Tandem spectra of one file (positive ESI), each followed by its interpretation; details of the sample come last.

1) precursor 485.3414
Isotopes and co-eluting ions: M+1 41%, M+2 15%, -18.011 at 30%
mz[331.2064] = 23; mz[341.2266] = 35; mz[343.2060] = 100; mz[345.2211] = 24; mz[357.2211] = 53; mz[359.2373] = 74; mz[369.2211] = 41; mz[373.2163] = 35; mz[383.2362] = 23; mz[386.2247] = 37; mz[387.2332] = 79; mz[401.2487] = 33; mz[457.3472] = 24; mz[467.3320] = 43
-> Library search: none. Tentative formulas, best first: C34H45O2+ (100% of fragment height). Under C34H45O2+: peaks explained: 467.3320 C34H43O+, 457.3472 C33H45O+, 401.2487 C28H33O2+, 387.2332 C27H31O2+, 383.2362 C28H31O+, 373.2163 C26H29O2+, 369.2211 C27H29O+, 359.2373 C26H31O+, 357.2211 C26H29O+, 345.2211 C25H29O+, 343.2060 C25H27O+, 341.2266 C26H29+, 331.2064 C24H27O+. Neutral losses: H2O to 467.3320, CO to 457.3472. RT 87.7 min. CE 35.

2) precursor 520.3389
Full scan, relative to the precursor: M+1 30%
mz[184.0730] = 100 "C5H15NO4P+"; mz[185.0763] = 5; mz[502.3286] = 15 "C26H49NO6P+ (loss of H2O)"; mz[503.3315] = 5
-> Probably LPC 18:2, C26H50NO7P, as [M+H]+. Estimated probability 0.72. RT 82.0 min. CE 35.

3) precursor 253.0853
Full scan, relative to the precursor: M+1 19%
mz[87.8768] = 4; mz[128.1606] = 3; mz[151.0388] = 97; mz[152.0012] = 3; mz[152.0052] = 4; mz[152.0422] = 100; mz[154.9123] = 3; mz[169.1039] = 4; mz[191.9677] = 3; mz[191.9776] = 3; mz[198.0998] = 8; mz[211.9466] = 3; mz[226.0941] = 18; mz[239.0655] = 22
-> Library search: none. Tentative formulas, best first: C8H17N2O5S+ (37% of fragment height). RT 73.1 min. CE 35.

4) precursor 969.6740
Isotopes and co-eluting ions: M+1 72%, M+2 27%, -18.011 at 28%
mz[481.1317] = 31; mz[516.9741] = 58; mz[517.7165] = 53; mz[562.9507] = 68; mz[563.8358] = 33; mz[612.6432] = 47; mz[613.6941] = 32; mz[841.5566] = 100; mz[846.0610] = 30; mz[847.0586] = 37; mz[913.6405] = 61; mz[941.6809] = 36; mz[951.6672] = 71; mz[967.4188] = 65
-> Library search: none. Formula: undetermined. Neutral losses: H2O to 951.6672, CO to 941.6809. RT 87.0 min. CE 35.

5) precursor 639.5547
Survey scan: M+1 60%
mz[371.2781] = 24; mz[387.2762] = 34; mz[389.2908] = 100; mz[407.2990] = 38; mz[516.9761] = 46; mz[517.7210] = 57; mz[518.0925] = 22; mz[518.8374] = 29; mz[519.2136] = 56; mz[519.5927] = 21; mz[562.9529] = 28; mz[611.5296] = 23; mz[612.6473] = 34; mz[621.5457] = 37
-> Best ion formula, uncertain: C39H75O6+. Much of the strong signal is not assigned to this ion. RT 96.8 min. CE 35.

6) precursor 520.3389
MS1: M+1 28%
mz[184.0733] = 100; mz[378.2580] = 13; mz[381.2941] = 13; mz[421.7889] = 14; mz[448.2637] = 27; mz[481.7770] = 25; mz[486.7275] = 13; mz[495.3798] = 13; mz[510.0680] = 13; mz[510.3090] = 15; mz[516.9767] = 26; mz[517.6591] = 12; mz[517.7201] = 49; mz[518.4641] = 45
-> Best ion formula, uncertain: C26H51NO7P+. Much of the strong signal is not assigned to this ion. RT 81.3 min. CE 35.

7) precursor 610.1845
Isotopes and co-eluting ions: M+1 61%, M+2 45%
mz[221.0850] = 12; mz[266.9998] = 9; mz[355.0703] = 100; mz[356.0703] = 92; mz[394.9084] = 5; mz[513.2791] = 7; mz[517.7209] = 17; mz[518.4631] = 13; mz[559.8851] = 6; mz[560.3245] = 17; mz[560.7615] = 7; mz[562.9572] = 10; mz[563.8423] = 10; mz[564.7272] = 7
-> Reads as siloxane background ion. A better scan would help confirm this. Estimated probability 0.93. RT 98.9 min. CE 35.

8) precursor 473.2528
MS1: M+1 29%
mz[193.1220] = 29 "C12H17O2+"; mz[236.1489] = 33; mz[269.1899] = 13 "C19H25O+"; mz[273.1482] = 16 "C17H21O3+"; mz[287.1637] = 15 "C18H23O3+"; mz[296.1766] = 32 "C20H24O2+•"; mz[297.1850] = 17 "C20H25O2+"; mz[311.2005] = 22 "C21H27O2+"; mz[314.1871] = 36 "C20H26O3+•"; mz[315.1949] = 26 "C20H27O3+"; mz[339.1946] = 22 "C22H27O3+"; mz[340.2025] = 34 "C22H28O3+•"; mz[381.2422] = 15 "C25H33O3+ (loss of C2H4O4)"; mz[456.3680] = 100
-> Best ion formula, uncertain: C27H37O7+. Estimated probability 0.84. RT 92.8 min. CE 35.

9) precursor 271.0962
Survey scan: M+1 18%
mz[108.9027] = 3; mz[108.9103] = 4; mz[203.0337] = 100 "C11H7O4+ (loss of C5H8)"; mz[204.0371] = 33; mz[215.1066] = 10 "C14H15O2+ (loss of C2O2)"; mz[230.9591] = 16; mz[247.8258] = 4; mz[247.8605] = 3; mz[247.8788] = 3
-> Best ion formula, uncertain: C16H15O4+. Class: Coumarins and derivatives. Estimated probability 0.85. RT 82.6 min. CE 35.
Chance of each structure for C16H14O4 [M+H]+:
  isoimperatorin, CC(C)=CCOc1c2ccoc2cc2oc(=O)ccc12: 0.24
  Imperatorin, CC(C)=CCOc1c2occc2cc2ccc(=O)oc12: 0.16
  Heratomin, CC(C)=CCOc1cc2ccc(=O)oc2c2ccoc12: 0.05
  not listed: 0.55

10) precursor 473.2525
mz[193.1221] = 71 "C12H17O2+"; mz[269.1897] = 43 "C19H25O+"; mz[273.1485] = 46 "C17H21O3+"; mz[287.1640] = 54 "C18H23O3+"; mz[296.1770] = 92 "C20H24O2+•"; mz[297.1850] = 61 "C20H25O2+"; mz[311.2002] = 65 "C21H27O2+"; mz[314.1874] = 90 "C20H26O3+•"; mz[315.1953] = 80 "C20H27O3+"; mz[339.1954] = 55 "C22H27O3+"; mz[340.2030] = 100 "C22H28O3+•"; mz[353.2104] = 44 "C23H29O3+"; mz[377.2106] = 41 "C25H29O3+ (loss of C2H8O4)"; mz[381.2414] = 42 "C25H33O3+ (loss of C2H4O4)"
-> Best ion formula, uncertain: C27H37O7+. Estimated probability 0.84. RT 91.6 min. CE 35.

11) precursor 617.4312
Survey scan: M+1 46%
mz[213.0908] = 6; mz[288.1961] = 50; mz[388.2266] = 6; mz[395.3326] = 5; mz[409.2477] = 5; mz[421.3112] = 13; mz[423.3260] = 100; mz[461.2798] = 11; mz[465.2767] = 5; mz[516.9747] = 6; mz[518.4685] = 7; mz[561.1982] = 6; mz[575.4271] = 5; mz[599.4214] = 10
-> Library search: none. Tentative formulas, best first: C39H57N2O4+ (74% of fragment height). If right, neutral C39H56N2O4, [M+H]+. Under C39H57N2O4+: assigned ions: 599.4214 C39H55N2O3+, 465.2767 C28H37N2O4+, 461.2798 C29H37N2O3+, 423.3260 C29H43O2+, 421.3112 C29H41O2+, 409.2477 C25H33N2O3+, 395.3326 C28H43O+, 388.2266 C26H30NO2+, 288.1961 C18H26NO2+, 213.0908 C14H13O2+. RT 91.0 min. CE 35.

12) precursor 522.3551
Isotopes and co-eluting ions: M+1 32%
mz[184.0730] = 100 "C5H15NO4P+"; mz[185.0763] = 7; mz[504.3444] = 25 "C26H51NO6P+ (loss of H2O)"; mz[505.3469] = 9; mz[517.7178] = 5
-> The ion is C26H53NO7P+. Class: Glycerophospholipids. A better scan would help confirm this. Estimated probability 0.98. RT 90.0 min. CE 35.

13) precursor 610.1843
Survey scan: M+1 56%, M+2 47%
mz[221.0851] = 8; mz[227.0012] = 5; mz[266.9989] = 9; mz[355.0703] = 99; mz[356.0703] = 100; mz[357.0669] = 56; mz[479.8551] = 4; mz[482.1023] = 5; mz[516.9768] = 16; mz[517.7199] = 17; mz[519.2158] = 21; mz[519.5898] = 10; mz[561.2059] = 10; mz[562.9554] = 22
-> Reads as siloxane background ion. A better scan would help confirm this. Estimated probability 0.93. RT 98.0 min. CE 35.

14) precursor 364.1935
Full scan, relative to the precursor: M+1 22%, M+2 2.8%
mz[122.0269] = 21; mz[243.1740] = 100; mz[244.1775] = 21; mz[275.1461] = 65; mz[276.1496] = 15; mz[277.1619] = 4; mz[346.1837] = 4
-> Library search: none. Tentative formulas, best first: C20H30NO3S+ (77% of fragment height). If right, neutral C20H29NO3S, [M+H]+. Under C20H30NO3S+: assigned ions: 275.1461 C17H23OS+, 243.1740 C17H23O+, 122.0269 C3H8NO2S+. RT 74.2 min. CE 35.

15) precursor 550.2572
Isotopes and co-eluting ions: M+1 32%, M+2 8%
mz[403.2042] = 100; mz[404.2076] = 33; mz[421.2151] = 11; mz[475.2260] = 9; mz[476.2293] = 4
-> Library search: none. Tentative formulas, best first: C27H40N3O7S+ (94% of fragment height). Neutral losses: C5H7NO3 to 421.2151. RT 70.6 min. CE 35.

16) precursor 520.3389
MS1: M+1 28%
mz[184.0730] = 100 "C5H15NO4P+"; mz[185.0764] = 6; mz[502.3291] = 15 "C26H49NO6P+ (loss of H2O)"; mz[503.3322] = 5
-> Probably LPC 18:2, C26H50NO7P, as [M+H]+. Estimated probability 0.72. RT 81.2 min. CE 35.

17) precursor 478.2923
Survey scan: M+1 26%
mz[155.8338] = 15; mz[249.0954] = 9; mz[309.2906] = 8; mz[337.2744] = 29 "C21H37O3+"; mz[338.2781] = 28; mz[339.2510] = 8; mz[339.2803] = 100; mz[370.6817] = 10; mz[394.9103] = 20; mz[395.3504] = 8; mz[402.6662] = 8; mz[437.1564] = 11; mz[456.2782] = 8; mz[462.2906] = 38
-> Best ion formula, uncertain: C23H45NO7P+. Class: Glycerophospholipids. Estimated probability 0.73. RT 79.8 min. CE 35.

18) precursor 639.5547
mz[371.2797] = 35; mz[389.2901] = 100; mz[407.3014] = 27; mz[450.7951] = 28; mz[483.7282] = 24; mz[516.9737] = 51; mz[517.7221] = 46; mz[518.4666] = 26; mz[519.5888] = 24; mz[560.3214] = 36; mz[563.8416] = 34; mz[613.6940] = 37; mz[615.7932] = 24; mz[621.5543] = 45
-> Best ion formula, uncertain: C39H75O6+. A better scan would help confirm this. Much of the strong signal is not assigned to this ion. RT 98.9 min. CE 35.

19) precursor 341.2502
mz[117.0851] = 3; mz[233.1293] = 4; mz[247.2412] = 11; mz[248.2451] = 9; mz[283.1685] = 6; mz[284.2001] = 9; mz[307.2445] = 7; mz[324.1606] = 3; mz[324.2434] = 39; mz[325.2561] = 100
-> Best ion formula, uncertain: C20H37O2S+. A better scan would help confirm this. RT 80.5 min. CE 35.

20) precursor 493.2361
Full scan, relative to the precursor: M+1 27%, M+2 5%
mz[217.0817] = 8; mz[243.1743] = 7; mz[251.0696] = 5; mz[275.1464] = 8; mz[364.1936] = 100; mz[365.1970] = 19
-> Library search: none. Tentative formulas, best first: C25H37N2O6S+ (100% of fragment height). If right, neutral C25H36N2O6S, [M+H]+. Under C25H37N2O6S+: main product ions: 364.1936 C20H30NO3S+, 275.1464 C17H23OS+, 243.1743 C17H23O+, 217.0817 C8H13N2O5+. Neutral losses: C5H7NO3 to 364.1936. RT 71.3 min. CE 35.

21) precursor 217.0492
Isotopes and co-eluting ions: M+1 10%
mz[173.0596] = 13 "C11H9O2+ (loss of CO2)"; mz[189.0181] = 4; mz[202.0258] = 58 "C11H6O4+•"; mz[217.0491] = 100 "precursor"
-> Tentatively Isobergaptene, COc1cc2occc2c2oc(=O)ccc12 or a related isomer (C12H8O4, [M+H]+). Class: Coumarins and derivatives. Estimated probability 0.67. RT 72.2 min. CE 35.
Chance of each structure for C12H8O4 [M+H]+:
  Bergapten, COc1c2ccoc2cc2oc(=O)ccc12: 0.30
  2-methoxyfuro[3,2-g]chromen-5-one, COc1cc2cc3c(=O)ccoc3cc2o1: 0.06
  4-methoxyfuro[2,3-f]chromen-7-one, COc1cc2oc(=O)ccc2c2occc12: 0.04
  Isobergaptene, COc1cc2occc2c2oc(=O)ccc12: 0.03
  2-methoxyfuro[3,2-g]chromen-7-one, COc1cc2cc3ccc(=O)oc3cc2o1: 0.03
  not listed: 0.54

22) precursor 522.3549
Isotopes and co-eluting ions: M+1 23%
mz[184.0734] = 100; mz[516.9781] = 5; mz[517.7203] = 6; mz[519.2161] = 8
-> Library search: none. Tentative formulas, best first: C26H53NO7P+ (31% of fragment height). RT 91.0 min. CE 35.

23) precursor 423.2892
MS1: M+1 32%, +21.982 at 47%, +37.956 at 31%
mz[259.1691] = 4; mz[297.1847] = 9 "C20H25O2+"; mz[311.1642] = 4; mz[337.2525] = 3; mz[363.2318] = 8 "C25H31O2+ (loss of C3H8O)"; mz[363.2679] = 53 "C26H35O+ (loss of C2H4O2)"; mz[364.2715] = 19; mz[373.2525] = 8 "C27H33O+ (loss of CH6O2)"; mz[375.2682] = 10 "C27H35O+ (loss of CH4O2)"; mz[391.2627] = 100 "C27H35O2+ (loss of CH4O)"; mz[392.2664] = 39; mz[395.2581] = 6 "C26H35O3+ (loss of C2H4)"; mz[395.2941] = 6 "C27H39O2+ (loss of CO)"; mz[405.2788] = 9 "C28H37O2+ (loss of H2O)"
-> Best ion formula, uncertain: C28H39O3+. Estimated probability 0.84. RT 104.3 min. CE 35.

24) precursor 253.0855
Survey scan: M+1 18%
mz[151.0388] = 8 "C8H7O3+"; mz[225.0910] = 1 "C15H13O2+ (loss of CO)"; mz[253.0855] = 100 "precursor"
-> C16H13O3+; most likely C16H12O3 as [M+H]+. No structure assigned. A better scan would help confirm this. Estimated probability 0.90. RT 73.6 min. CE 35.

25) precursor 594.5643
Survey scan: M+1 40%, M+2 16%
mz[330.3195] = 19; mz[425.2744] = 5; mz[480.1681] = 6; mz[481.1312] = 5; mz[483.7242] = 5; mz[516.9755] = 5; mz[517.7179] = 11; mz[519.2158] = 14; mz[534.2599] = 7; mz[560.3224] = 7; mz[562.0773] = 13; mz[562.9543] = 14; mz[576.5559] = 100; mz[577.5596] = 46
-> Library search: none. Tentative formulas, best first: C38H76NOS+ (33% of fragment height). Neutral losses: H2O to 576.5559. RT 105.1 min. CE 35.

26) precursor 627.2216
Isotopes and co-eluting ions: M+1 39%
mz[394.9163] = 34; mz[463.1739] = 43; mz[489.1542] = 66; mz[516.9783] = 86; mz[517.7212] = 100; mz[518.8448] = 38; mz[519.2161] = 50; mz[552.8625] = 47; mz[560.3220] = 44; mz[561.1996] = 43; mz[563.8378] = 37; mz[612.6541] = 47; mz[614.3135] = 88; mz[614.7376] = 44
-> Best ion formula, uncertain: C36H35O10+. A better scan would help confirm this. Much of the strong signal is not assigned to this ion. RT 78.2 min. CE 35.

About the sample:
Listed for the study as a whole: Petroselinum crispum, blank sample
Instrument: LTQ-FT (Thermo Fisher Scientific)
This injection: organism: Petroselinum crispum; cultivar: Paramount; tissue: root; treatment: cultivation shelf grown
Data set: LC-MS analysis of parsley
